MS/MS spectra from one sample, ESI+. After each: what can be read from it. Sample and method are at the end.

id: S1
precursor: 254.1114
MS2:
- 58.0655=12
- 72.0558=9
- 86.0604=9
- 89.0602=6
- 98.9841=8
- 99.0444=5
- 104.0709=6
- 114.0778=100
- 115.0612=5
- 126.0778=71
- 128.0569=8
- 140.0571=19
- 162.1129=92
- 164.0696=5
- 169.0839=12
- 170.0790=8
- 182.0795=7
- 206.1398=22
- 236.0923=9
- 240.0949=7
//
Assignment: Small ions: 162.1129 C7H16NO3+, 89.0602 C4H9O2+, 86.0604 C4H8NO+, 72.0558 C2H6N3+, 58.0655 C3H8N+. tR 227 s.

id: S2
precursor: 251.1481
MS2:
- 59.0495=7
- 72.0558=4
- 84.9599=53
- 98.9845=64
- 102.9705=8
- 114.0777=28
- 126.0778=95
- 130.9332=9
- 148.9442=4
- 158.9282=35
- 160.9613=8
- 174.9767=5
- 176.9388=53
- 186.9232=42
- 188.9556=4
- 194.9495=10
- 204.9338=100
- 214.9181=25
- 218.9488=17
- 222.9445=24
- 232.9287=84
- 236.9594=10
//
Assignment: Likely inorganic or metal-containing ion. tR 230 s.

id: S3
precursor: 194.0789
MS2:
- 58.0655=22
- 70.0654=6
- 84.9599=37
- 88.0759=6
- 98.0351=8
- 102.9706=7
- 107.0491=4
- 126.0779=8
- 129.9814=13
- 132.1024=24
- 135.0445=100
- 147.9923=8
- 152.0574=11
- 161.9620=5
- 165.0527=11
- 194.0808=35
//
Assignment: Small ions: 88.0759 C4H10NO+, 70.0654 C4H8N+, 58.0655 C3H8N+. tR 226 s.

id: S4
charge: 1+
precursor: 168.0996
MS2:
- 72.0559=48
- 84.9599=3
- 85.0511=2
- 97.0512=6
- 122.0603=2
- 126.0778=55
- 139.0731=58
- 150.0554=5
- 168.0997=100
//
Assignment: Ion C5H10N7+, likely [M+H]+ of C5H9N7; structure open. tR 227 s.

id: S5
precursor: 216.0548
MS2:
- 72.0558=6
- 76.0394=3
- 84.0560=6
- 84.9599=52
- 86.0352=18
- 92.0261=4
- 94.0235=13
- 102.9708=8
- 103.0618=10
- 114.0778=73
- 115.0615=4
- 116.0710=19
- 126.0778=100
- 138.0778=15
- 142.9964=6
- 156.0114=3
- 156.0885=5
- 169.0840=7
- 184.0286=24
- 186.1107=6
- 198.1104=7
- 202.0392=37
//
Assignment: Losses from the precursor: CH4O to 184.0286. Small ions: 138.0778 C5H8N5+, 84.0560 C3H6N3+, 72.0558 C2H6N3+. tR 228 s.

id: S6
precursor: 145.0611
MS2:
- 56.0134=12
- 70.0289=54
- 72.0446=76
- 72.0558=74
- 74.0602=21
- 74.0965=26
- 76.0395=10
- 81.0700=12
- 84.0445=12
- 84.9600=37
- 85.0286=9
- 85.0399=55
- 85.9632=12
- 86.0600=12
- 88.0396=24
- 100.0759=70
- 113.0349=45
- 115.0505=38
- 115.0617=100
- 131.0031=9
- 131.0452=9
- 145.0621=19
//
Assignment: Tentative composition C5H9N2O3+. tR 228 s.

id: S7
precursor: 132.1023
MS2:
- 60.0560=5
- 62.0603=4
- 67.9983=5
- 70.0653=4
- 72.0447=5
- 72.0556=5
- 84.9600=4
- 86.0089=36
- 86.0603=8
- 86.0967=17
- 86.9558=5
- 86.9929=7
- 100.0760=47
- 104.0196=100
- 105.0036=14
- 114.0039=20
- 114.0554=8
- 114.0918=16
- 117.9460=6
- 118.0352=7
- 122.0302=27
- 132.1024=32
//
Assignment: Ion C6H14NO2+, likely [M+H]+ of C6H13NO2; structure open. Much of the strong signal is not assigned to this ion. tR 227 s.

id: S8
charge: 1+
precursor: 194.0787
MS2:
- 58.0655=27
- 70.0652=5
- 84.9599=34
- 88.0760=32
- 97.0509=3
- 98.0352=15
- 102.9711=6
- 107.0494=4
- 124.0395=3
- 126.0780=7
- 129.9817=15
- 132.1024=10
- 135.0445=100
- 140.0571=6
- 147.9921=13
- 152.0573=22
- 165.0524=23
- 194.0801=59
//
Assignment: Small ions: 88.0760 C4H10NO+, 58.0655 C3H8N+. tR 230 s.

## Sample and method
Mass spectrometer: Q Exactive
Preparation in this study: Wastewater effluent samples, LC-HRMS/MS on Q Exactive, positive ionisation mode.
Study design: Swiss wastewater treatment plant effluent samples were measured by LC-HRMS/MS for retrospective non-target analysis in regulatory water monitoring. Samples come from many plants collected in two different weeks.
Method: positive mode LC-MS/MS Q Exactive
Material: wastewater effluent
Data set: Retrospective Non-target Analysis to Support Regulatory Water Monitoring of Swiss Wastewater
Keywords: wastewater, wastewater effluent
Accession: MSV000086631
